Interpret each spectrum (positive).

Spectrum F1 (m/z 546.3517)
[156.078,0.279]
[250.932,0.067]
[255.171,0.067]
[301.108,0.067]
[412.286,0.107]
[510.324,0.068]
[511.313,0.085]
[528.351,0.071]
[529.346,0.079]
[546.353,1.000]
Best ion formula, uncertain: C30H48N3O6+. This scan alone may not settle the call. tR 3.7 min.

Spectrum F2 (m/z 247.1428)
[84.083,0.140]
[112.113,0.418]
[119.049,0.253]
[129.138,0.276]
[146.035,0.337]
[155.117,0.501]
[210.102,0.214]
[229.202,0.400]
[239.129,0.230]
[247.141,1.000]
Low-mass fragments fit 129.138 C7H17N2+, 112.113 C7H14N+. No confident formula. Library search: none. tR 2.5 min.

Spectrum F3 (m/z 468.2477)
[147.041,0.084] (C4H7N2O4+)
[177.052,0.463]
[178.058,0.065]
[204.095,0.125]
[274.195,0.055]
[292.195,0.092]
[304.204,0.058]
[322.213,0.143] (C17H28N3O3+ (C9H6O2 lost))
[461.515,0.058]
[468.246,1.000] (precursor)
[M+H]+ of C26H33N3O5; a weak lead is COc1cc(C=CC(=O)NCCCCNCCCNC(=O)C=Cc2ccc(O)cc2)ccc1O or something close to it. tR 2.9 min.

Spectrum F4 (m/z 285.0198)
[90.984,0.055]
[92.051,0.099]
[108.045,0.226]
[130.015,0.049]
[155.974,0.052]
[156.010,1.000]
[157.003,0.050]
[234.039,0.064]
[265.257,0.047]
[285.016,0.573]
Low-mass fragments fit 92.051 C6H6N+. No confident formula. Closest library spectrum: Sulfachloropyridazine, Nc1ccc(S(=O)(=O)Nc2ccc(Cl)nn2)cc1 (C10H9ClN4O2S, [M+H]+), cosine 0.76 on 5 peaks; too weak to name it. tR 2.5 min.

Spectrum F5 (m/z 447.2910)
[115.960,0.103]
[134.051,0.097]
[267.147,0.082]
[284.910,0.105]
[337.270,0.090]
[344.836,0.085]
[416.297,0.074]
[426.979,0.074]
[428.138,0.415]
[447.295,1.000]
Best ion formula, uncertain: C21H44NaO8+. Another ion of the same compound would help confirm this. tR 3.9 min.

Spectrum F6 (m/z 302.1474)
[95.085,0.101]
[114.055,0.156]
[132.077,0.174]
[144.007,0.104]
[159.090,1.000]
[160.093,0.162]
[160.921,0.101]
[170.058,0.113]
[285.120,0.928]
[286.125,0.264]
Composition C16H20N3O3+; not identified further. This scan alone may not settle the call. tR 2.3 min.

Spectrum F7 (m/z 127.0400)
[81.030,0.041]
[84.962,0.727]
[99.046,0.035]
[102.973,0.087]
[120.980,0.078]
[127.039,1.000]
Reads as inorganic or metal-containing ion. tR 1.4 min.

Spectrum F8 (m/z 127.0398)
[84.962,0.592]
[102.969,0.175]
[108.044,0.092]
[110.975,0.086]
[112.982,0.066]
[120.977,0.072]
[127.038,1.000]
Reads as inorganic or metal-containing ion. tR 0.6 min.

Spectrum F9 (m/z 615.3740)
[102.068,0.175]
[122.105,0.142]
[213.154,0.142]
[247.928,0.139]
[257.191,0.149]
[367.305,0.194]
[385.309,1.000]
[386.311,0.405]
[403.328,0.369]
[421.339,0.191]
Composition C32H55O11+; not identified further. This scan alone may not settle the call. tR 4.1 min.

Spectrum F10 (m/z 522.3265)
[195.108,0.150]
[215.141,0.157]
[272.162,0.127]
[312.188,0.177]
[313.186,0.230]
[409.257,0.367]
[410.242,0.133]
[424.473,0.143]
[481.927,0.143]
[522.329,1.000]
Composition C26H44N5O6+; not identified further. This scan alone may not settle the call. tR 2.5 min.

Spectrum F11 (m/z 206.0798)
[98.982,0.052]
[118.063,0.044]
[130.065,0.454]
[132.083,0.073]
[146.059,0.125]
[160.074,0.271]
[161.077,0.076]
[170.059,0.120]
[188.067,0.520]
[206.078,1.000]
Precursor loses 2 H2O to 170.059, CH2O2 to 160.074, C2H4O2 to 146.059. No confident formula. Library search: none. tR 2.6 min.

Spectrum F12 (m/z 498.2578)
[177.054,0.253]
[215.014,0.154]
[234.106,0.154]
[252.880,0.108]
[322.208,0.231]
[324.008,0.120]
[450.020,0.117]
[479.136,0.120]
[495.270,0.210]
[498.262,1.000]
Composition C27H36N3O6+; not identified further. This scan alone may not settle the call. tR 2.9 min.

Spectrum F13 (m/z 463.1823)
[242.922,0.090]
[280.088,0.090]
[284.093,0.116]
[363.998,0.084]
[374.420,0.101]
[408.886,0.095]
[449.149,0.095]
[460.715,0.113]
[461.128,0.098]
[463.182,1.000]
Best ion formula, uncertain: C24H28N2NaO6+. This scan alone may not settle the call. tR 3.5 min.

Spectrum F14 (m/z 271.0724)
[140.016,1.000] (C6H6NOS+ (C5H9NO3 lost))
[141.020,0.049]
[166.032,0.155] (C8H8NOS+ (C3H7NO3 lost))
[182.026,0.602] (C8H8NO2S+ from *Sc1cc(NC(C)=O)ccc1O)
[183.026,0.047]
[208.041,0.354]
[209.042,0.050]
[225.067,0.146]
[254.045,0.128]
[271.072,0.345] (precursor)
[M+H]+ of C11H14N2O4S, probably 3-(Cystein-S-yl)paracetamol, CC(=O)Nc1ccc(O)c(SCC(N)C(=O)O)c1. tR 0.5 min.
Chance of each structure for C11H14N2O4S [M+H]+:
  3-(Cystein-S-yl)paracetamol, CC(=O)Nc1ccc(O)c(SCC(N)C(=O)O)c1: 0.76
  none of these: 0.24

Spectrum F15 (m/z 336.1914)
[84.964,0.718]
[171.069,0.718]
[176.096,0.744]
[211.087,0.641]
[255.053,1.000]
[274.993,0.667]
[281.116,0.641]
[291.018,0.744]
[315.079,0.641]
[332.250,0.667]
Best ion formula, uncertain: C17H26N3O4+. This scan alone may not settle the call. Some main peaks are unassigned, so the spectrum may be mixed. tR 2.9 min.

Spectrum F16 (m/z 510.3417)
[120.063,0.166]
[227.142,0.117] (C16H19O+)
[337.251,0.222]
[338.253,0.126] (C16H36NO6+ (C12H12O lost))
[456.311,1.000] (C28H42NO4+ (3 H2O lost))
[457.311,0.249]
[474.318,0.722] (C28H44NO5+ (2 H2O lost))
[475.327,0.179]
[492.329,0.141] (C28H46NO6+ (H2O lost))
[510.344,0.197] (precursor)
[M+H]+ of C28H47NO7; probably Thr-CA, CC(O)C(NC(=O)CCC(C)C1CCC2C3C(O)CC4CC(O)CCC4(C)C3CC(O)C12C)C(=O)O or a near isomer. Class: Steroids and steroid derivatives. tR 4.1 min.

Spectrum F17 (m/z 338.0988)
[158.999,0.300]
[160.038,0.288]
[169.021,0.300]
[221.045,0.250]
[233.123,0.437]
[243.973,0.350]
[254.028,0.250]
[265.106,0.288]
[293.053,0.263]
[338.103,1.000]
Best ion formula, uncertain: C16H18ClN2O4+. What was isolated is the M+1 isotope of that ion. tR 1.4 min.

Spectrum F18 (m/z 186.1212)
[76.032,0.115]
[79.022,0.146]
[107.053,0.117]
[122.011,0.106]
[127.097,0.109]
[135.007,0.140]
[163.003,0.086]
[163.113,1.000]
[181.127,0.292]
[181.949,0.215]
No confident formula. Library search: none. tR 3.8 min.

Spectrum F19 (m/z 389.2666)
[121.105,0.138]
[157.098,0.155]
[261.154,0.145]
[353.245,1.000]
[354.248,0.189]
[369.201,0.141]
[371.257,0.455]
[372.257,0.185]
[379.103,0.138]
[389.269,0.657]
Best ion formula, uncertain: C24H37O4+. Some main peaks are unassigned, so the spectrum may be mixed. tR 4.2 min.

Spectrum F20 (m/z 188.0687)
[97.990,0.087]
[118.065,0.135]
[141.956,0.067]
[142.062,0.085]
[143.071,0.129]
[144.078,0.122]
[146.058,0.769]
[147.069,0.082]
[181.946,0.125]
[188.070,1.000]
Precursor loses C2H2O to 146.058, CO2 to 144.078, CH2O2 to 142.062. Low-mass fragments fit 118.065 C8H8N+. No confident formula. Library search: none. tR 0.9 min.

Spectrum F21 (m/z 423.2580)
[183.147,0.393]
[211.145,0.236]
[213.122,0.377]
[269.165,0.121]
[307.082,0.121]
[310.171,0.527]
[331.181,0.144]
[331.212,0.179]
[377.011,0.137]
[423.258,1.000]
Composition C21H35N4O5+; not identified further. This scan alone may not settle the call. Some main peaks are unassigned, so the spectrum may be mixed. tR 1.9 min.

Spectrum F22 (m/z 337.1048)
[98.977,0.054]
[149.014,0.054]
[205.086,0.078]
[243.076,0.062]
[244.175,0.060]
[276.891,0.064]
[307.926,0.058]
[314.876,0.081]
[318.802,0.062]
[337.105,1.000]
Best ion formula, uncertain: C18H18NaO5+. Another ion of the same compound would help confirm this. tR 1.6 min.

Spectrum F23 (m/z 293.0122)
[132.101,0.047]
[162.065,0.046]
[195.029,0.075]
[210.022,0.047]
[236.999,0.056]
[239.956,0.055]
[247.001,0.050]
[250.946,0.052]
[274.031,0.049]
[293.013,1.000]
Best ion formula, uncertain: C9H10N4NaO2S2+. This scan alone may not settle the call. tR 2.2 min.

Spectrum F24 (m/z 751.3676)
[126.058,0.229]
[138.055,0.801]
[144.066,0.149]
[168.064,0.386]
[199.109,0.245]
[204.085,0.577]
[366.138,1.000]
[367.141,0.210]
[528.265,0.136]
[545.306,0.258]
Low-mass fragments fit 144.066 C6H10NO3+. No confident formula. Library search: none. tR 2.6 min.

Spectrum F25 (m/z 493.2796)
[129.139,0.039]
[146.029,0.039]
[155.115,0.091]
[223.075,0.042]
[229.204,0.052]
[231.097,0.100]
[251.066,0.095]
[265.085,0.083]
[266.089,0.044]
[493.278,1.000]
Composition C28H37N4O4+; not identified further. This scan alone may not settle the call. tR 2.4 min.

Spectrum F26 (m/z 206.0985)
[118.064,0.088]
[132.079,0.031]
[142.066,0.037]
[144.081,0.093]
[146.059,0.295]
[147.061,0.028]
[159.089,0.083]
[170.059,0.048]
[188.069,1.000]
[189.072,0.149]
Best ion formula, uncertain: C15H12N+. May be an in-source fragment. Some main peaks are unassigned, so the spectrum may be mixed. tR 0.9 min.

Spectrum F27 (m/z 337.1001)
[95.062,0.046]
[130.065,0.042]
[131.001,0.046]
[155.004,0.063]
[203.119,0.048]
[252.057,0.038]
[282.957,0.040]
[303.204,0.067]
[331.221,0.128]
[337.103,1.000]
Best ion formula, uncertain: C19H17N2O2S+. This scan alone may not settle the call. tR 1.5 min.

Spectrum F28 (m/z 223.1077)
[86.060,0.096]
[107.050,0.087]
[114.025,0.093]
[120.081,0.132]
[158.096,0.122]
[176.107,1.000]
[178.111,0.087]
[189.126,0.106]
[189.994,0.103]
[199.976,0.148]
Ion C11H15N2O3+, likely [M+H]+ of C11H14N2O3; structure open. tR 0.7 min.

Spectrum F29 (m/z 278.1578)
[86.099,0.080]
[140.109,0.043]
[145.072,0.122]
[150.058,0.041]
[214.142,0.333] (C11H20NO3+ (CH2O2 + H2O lost))
[232.152,0.080]
[242.136,0.216]
[260.148,1.000] (C12H22NO5+ (H2O lost))
[261.153,0.143]
[278.160,0.163] (precursor)
Best ion formula, uncertain: C12H24NO6+. This scan alone may not settle the call. tR 0.5 min.

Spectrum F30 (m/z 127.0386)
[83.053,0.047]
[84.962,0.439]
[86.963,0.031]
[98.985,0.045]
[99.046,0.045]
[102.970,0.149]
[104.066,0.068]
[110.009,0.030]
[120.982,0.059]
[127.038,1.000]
Reads as inorganic or metal-containing ion. tR 1.2 min.

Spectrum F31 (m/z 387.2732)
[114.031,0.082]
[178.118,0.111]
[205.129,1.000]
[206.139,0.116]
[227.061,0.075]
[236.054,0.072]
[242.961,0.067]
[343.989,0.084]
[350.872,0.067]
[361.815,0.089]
Composition C20H36N4NaO2+; not identified further. This scan alone may not settle the call. Some main peaks are unassigned, so the spectrum may be mixed. tR 3.0 min.

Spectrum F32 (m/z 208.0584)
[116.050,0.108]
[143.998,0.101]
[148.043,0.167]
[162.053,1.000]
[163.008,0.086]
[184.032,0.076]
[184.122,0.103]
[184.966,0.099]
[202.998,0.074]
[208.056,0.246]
Precursor loses CH2O2 to 162.053. No confident formula. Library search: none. tR 1.5 min.

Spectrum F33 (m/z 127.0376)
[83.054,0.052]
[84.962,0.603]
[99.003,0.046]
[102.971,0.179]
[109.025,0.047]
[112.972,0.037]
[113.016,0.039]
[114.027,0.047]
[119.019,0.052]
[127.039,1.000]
Reads as inorganic or metal-containing ion. This scan alone may not settle the call. tR 0.7 min.

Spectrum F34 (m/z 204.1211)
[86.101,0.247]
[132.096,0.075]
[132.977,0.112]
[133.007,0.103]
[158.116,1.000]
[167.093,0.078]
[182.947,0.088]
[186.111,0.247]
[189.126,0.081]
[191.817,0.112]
Precursor loses H2O to 186.111, CH2O2 to 158.116. No confident formula. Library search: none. tR 2.4 min.

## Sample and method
Organism or sample type: Homo sapiens
MS platform: impact
Run details: material: feces; method: C18 reverse phase, ESI positive, Maxis Impact HD; time: day 24; extract: ethanol-water (9:1); clinical group: healthy
Data set: Malawi Legume Study
Repository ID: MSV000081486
